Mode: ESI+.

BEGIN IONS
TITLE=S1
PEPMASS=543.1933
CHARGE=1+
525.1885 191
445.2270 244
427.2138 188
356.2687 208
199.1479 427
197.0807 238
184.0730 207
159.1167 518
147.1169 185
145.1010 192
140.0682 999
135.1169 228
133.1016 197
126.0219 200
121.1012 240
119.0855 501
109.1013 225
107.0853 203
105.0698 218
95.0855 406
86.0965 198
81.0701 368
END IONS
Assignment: By mass alone: 159.1167 C12H15+, 147.1169 C11H15+, 145.1010 C11H13+, 135.1169 C10H15+, 133.1016 C10H13+, 119.0855 C9H11+, 109.1013 C8H13+, 107.0853 C8H11+, 105.0698 C8H9+, 95.0855 C7H11+, 86.0965 C5H12N+, 81.0701 C6H9+. RT = 3.6 min

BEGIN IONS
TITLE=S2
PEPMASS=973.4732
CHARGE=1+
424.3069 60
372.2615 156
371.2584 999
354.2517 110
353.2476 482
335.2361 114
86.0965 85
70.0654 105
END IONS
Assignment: By mass alone: 86.0965 C5H12N+, 70.0654 C4H8N+. RT = 3.6 min

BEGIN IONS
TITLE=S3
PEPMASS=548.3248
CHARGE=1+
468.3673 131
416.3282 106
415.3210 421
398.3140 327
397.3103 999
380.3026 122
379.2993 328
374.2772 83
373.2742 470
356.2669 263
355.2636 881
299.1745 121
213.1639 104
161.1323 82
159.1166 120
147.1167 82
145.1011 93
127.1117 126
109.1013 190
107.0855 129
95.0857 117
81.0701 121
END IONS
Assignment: Ion formula probably C27H50NO8S+. RT = 3.6 min.
Fragment ions: 468.3673 C27H50NO5+; 373.2742 C24H37O3+; 355.2636 C24H35O2+; 299.1745 C15H25NO5+•; 213.1639 C16H21+; 161.1323 C12H17+; 159.1166 C12H15+; 147.1167 C11H15+; 145.1011 C11H13+; 127.1117 C8H15O+; 109.1013 C8H13+; 107.0855 C8H11+; 95.0857 C7H11+; 81.0701 C6H9+

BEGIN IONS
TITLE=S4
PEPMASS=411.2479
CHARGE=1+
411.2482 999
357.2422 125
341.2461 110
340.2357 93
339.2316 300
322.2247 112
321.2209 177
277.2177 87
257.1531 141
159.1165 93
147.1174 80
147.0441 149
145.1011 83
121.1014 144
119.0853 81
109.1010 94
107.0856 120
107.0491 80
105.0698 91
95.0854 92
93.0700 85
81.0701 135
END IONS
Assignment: By mass alone: 159.1165 C12H15+, 147.1174 C11H15+, 145.1011 C11H13+, 119.0853 C9H11+, 109.1010 C8H13+, 107.0856 C8H11+, 105.0698 C8H9+, 95.0854 C7H11+, 93.0700 C7H9+, 81.0701 C6H9+. RT = 3.6 min

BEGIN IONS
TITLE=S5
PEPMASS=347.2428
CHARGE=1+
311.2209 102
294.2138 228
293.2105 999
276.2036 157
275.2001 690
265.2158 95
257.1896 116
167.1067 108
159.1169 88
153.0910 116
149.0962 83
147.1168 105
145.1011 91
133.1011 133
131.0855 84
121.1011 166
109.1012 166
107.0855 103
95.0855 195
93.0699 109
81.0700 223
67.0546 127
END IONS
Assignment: C18H35O6+; most likely C18H34O6 as [M+H]+. No structure assigned. Class: Fatty Acyls. RT = 3.7 min.
Possible structures for C18H34O6 [M+H]+ (probability): Phloionic acid, O=C(O)CCCCCCCC(O)C(O)CCCCCCCC(=O)O (0.30); something else (0.70)
Fragment ions: 311.2209 C18H31O4+; 293.2105 C18H29O3+; 275.2001 C18H27O2+; 265.2158 C17H29O2+; 257.1896 C18H25O+; 167.1067 C10H15O2+; 159.1169 C12H15+; 153.0910 C9H13O2+; 149.0962 C10H13O+; 147.1168 C11H15+; 145.1011 C11H13+; 133.1011 C10H13+; 131.0855 C10H11+; 109.1012 C8H13+; 107.0855 C8H11+; 95.0855 C7H11+; 93.0699 C7H9+; 81.0700 C6H9+; 67.0546 C5H7+

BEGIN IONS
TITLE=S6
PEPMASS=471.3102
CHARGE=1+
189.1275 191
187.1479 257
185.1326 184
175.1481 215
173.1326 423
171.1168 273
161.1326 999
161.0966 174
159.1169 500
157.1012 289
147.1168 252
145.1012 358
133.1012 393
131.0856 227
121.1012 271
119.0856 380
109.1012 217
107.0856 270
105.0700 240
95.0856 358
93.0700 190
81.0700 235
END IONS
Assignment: C29H43O5+; most likely C29H42O5 as [M+H]+. No structure assigned. RT = 3.5 min.
Fragment ions: 189.1275 C13H17O+; 187.1479 C14H19+; 185.1326 C14H17+; 175.1481 C13H19+; 173.1326 C13H17+; 171.1168 C13H15+; 161.1326 C12H17+; 161.0966 C11H13O+; 159.1169 C12H15+; 157.1012 C12H13+; 147.1168 C11H15+; 145.1012 C11H13+; 133.1012 C10H13+; 131.0856 C10H11+; 119.0856 C9H11+; 109.1012 C8H13+; 107.0856 C8H11+; 105.0700 C8H9+; 95.0856 C7H11+; 93.0700 C7H9+; 81.0700 C6H9+

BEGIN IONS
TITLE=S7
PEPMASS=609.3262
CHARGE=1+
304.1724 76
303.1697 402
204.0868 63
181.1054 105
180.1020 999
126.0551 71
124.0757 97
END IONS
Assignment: Ion formula probably C33H45N4O7+. Class: Tetrapyrroles and derivatives. RT = 3.5 min.
Fragment ions: 303.1697 C17H23N2O3+; 204.0868 C8H14NO5+; 180.1020 C10H14NO2+; 126.0551 C6H8NO2+; 124.0757 C7H10NO+

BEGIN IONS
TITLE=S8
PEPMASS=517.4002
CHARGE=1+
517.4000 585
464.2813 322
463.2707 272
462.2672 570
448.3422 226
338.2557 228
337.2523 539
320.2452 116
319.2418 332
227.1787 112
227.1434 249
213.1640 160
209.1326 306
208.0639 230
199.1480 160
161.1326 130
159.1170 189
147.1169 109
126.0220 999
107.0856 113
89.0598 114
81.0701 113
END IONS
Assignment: By mass alone: 161.1326 C12H17+, 159.1170 C12H15+, 147.1169 C11H15+, 107.0856 C8H11+, 89.0598 C4H9O2+, 81.0701 C6H9+. RT = 3.5 min

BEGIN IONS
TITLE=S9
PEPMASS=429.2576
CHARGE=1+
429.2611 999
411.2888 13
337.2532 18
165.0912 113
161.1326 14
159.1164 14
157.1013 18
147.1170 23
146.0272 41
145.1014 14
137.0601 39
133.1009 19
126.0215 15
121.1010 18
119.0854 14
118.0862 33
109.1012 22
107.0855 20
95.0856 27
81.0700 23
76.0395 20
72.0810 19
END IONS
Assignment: Ion formula probably C24H38NaO5+. A better scan would help confirm this. RT = 3.6 min.
Fragment ions: 429.2611 C24H38NaO5+ (precursor); 337.2532 C24H33O+; 165.0912 C10H13O2+; 161.1326 C12H17+; 159.1164 C12H15+; 157.1013 C12H13+; 147.1170 C11H15+; 145.1014 C11H13+; 137.0601 C8H9O2+; 133.1009 C10H13+; 119.0854 C9H11+; 109.1012 C8H13+; 107.0855 C8H11+; 95.0856 C7H11+; 81.0700 C6H9+

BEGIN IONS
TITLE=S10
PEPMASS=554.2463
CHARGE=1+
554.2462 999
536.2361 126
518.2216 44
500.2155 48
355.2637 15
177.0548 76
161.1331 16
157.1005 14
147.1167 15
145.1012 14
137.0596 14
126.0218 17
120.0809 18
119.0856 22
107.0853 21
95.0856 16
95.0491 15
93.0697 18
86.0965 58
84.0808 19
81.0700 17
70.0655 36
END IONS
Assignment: Ranked ion formulas (unconfirmed): C34H37NO4P+ 0.87. Under C34H37NO4P+: fragments: 536.2361 C34H35NO3P+, 161.1331 C12H17+, 157.1005 C12H13+, 147.1167 C11H15+, 145.1012 C11H13+, 120.0809 C8H10N+, 119.0856 C9H11+, 107.0853 C8H11+, 95.0856 C7H11+, 95.0491 C6H7O+, 93.0697 C7H9+, 86.0965 C5H12N+, 84.0808 C5H10N+, 81.0700 C6H9+, 70.0655 C4H8N+. Neutral losses: H2O to 536.2361, 3 H2O to 500.2155. RT = 3.5 min

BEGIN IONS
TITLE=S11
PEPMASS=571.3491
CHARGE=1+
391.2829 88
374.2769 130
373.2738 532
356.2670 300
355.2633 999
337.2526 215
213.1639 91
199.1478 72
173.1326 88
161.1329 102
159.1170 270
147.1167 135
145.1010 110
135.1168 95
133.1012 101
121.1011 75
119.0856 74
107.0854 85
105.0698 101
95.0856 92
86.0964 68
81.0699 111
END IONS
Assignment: C30H51O10+; most likely C30H50O10 as [M+H]+. No structure assigned. Some main peaks are unassigned, so the spectrum may be mixed. RT = 3.5 min

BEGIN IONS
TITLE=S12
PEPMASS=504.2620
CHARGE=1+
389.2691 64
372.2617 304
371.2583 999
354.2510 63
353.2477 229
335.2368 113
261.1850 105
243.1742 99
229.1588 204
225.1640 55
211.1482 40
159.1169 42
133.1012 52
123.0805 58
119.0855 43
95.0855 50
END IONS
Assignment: Ion formula C24H42NO8S+; adduct and structure open. RT = 3.5 min

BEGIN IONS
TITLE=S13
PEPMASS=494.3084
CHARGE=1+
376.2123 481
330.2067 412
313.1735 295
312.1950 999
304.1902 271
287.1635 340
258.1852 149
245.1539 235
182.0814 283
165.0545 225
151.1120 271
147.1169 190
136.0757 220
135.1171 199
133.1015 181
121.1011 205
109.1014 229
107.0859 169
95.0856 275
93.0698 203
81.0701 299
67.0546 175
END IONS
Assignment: C27H44NO7+; most likely C27H43NO7 as [M+H]+. No structure assigned. A better scan would help confirm this. RT = 3.6 min.
Fragment ions: 376.2123 C21H30NO5+; 330.2067 C20H28NO3+; 312.1950 C17H28O5+•; 304.1902 C18H26NO3+; 287.1635 C18H23O3+; 258.1852 C17H24NO+; 245.1539 C16H21O2+; 182.0814 C9H12NO3+; 165.0545 C9H9O3+; 151.1120 C10H15O+; 147.1169 C11H15+; 136.0757 C8H10NO+; 135.1171 C10H15+; 133.1015 C10H13+; 109.1014 C8H13+; 107.0859 C8H11+; 95.0856 C7H11+; 93.0698 C7H9+; 81.0701 C6H9+; 67.0546 C5H7+

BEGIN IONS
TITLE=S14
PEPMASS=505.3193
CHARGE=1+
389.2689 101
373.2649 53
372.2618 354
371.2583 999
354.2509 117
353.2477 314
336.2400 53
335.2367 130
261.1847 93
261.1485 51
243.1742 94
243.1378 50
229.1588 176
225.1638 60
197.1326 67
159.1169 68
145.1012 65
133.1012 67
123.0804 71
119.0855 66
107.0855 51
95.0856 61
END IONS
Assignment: By mass alone: 159.1169 C12H15+, 145.1012 C11H13+, 133.1012 C10H13+, 119.0855 C9H11+, 107.0855 C8H11+, 95.0856 C7H11+. RT = 3.5 min

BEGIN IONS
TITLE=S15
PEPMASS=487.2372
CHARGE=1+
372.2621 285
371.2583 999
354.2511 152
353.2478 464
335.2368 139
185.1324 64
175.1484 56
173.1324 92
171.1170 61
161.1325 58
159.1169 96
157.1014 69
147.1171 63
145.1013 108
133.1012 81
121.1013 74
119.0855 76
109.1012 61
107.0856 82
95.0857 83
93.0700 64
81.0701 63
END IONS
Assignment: C24H39O8S+; most likely C24H38O8S as [M+H]+. No structure assigned. RT = 3.6 min

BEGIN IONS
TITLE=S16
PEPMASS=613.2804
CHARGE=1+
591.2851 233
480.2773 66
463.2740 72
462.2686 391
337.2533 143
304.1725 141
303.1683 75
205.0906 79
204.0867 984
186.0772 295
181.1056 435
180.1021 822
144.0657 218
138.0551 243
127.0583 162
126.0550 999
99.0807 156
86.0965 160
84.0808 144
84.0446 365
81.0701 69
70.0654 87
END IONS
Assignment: Tentatively 3-Sulfocholyltaurine, CC(CCC(=O)NCCS(=O)(=O)O)C1CCC2C3C(O)CC4CC(OS(=O)(=O)O)CCC4(C)C3CC(O)C12C or a related isomer (C26H45NO10S2, [M+NH4]+). Class: Steroids and steroid derivatives. A better scan would help confirm this. RT = 3.6 min.
Possible structures for C26H45NO10S2 [M+NH4]+ (probability): 3-Sulfocholyltaurine, CC(CCC(=O)NCCS(=O)(=O)O)C1CCC2C3C(O)CC4CC(OS(=O)(=O)O)CCC4(C)C3CC(O)C12C (0.25); CC(CCC(=O)NCCS(=O)(=O)O)C1CCC2C3C(OS(=O)(=O)O)CC4CC(O)CCC4(C)C3CC(O)C12C (0.12); CC(CCC(=O)NCCS(=O)(=O)O)C1CCC2C3C(O)CC4CC(O)CCC4(C)C3CC(OS(=O)(=O)O)C12C (in silico) (0.03); something else (0.60)
Fragment ions: 480.2773 C22H42NO10+; 304.1725 C18H26NOS+; 186.0772 C8H12NO4+; 181.1056 C11H17S+; 180.1021 C10H14NO2+; 144.0657 C6H10NO3+; 138.0551 C7H8NO2+; 126.0550 C6H8NO2+; 99.0807 C6H11O+; 86.0965 C5H12N+; 84.0808 C5H10N+; 84.0446 C4H6NO+; 81.0701 C6H9+; 70.0654 C4H8N+

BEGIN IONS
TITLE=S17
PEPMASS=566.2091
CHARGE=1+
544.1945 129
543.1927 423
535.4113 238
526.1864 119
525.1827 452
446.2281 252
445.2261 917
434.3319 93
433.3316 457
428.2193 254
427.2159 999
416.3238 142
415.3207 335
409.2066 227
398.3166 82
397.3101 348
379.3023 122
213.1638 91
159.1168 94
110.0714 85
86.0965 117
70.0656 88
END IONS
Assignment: By mass alone: 159.1168 C12H15+, 86.0965 C5H12N+, 70.0656 C4H8N+. RT = 3.5 min

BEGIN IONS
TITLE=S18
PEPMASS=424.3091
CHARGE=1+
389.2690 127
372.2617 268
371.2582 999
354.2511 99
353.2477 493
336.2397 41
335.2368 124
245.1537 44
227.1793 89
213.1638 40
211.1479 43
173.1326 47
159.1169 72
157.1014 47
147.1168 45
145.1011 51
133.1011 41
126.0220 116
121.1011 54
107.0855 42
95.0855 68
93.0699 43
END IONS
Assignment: By mass alone: 159.1169 C12H15+, 145.1011 C11H13+, 95.0855 C7H11+. RT = 3.6 min

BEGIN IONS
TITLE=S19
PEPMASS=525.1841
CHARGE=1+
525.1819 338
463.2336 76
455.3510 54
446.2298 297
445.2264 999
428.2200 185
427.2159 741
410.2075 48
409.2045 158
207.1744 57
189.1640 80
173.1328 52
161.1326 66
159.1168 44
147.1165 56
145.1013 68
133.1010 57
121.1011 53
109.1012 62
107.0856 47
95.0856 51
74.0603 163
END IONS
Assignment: Neutral losses: SO3 to 445.2264. By mass alone: 173.1328 C13H17+, 161.1326 C12H17+, 147.1165 C11H15+, 145.1013 C11H13+, 133.1010 C10H13+, 109.1012 C8H13+, 95.0856 C7H11+, 74.0603 C3H8NO+. RT = 3.6 min

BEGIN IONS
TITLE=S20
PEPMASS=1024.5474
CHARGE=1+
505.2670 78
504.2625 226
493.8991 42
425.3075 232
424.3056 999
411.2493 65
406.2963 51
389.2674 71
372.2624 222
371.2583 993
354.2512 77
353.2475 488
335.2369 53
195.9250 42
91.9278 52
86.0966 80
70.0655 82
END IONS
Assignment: By mass alone: 86.0966 C5H12N+, 70.0655 C4H8N+. RT = 3.6 min

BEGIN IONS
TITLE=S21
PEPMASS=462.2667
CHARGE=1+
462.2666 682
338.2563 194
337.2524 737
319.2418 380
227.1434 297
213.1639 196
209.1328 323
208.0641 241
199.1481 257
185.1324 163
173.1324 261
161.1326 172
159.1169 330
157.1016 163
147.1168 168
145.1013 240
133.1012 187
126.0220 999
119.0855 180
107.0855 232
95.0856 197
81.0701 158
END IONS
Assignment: Ranked ion formulas (unconfirmed): C26H40NO4S+ 0.66. The first would be C26H39NO4S as [M+H]+. Under C26H40NO4S+: assigned ions: 337.2524 C24H33O+, 319.2418 C24H31+, 227.1434 C16H19O+, 213.1639 C16H21+, 209.1328 C16H17+, 208.0641 C7H14NO4S+, 199.1481 C15H19+, 185.1324 C14H17+, 173.1324 C13H17+, 161.1326 C12H17+, 159.1169 C12H15+, 157.1016 C12H13+, 147.1168 C11H15+, 145.1013 C11H13+, 133.1012 C10H13+, 126.0220 C2H8NO3S+, 119.0855 C9H11+, 107.0855 C8H11+, 95.0856 C7H11+, 81.0701 C6H9+. RT = 3.5 min

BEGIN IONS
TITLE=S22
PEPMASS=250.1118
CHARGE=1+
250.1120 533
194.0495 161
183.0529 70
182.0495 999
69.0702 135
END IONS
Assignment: Tentatively N-(3-methylbut-2-enyl)-2-methylsulfanyl-7H-purin-6-amine, CSc1nc(NCC=C(C)C)c2[nH]cnc2n1 (C11H15N5S, [M+H]+). RT = 3.6 min.
Possible structures for C11H15N5S [M+H]+ (probability): N-(3-methylbut-2-enyl)-2-methylsulfanyl-7H-purin-6-amine, CSc1nc(NCC=C(C)C)c2[nH]cnc2n1 (0.62); something else (0.38)
Fragment ions: 250.1120 C11H16N5S+ (precursor); 194.0495 C7H8N5S+; 182.0495 C6H8N5S+; 69.0702 C5H9+

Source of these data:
Species: Mus musculus
Mass spectrometer: Q Exactive
Preparation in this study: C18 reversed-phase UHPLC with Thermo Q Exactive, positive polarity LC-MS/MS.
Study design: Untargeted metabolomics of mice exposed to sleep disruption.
Strain: C57BL/6N
Treatment: sleep disruption (group not specified)
Method: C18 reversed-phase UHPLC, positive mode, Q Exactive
Data set: ONR MouseStudy
Accession: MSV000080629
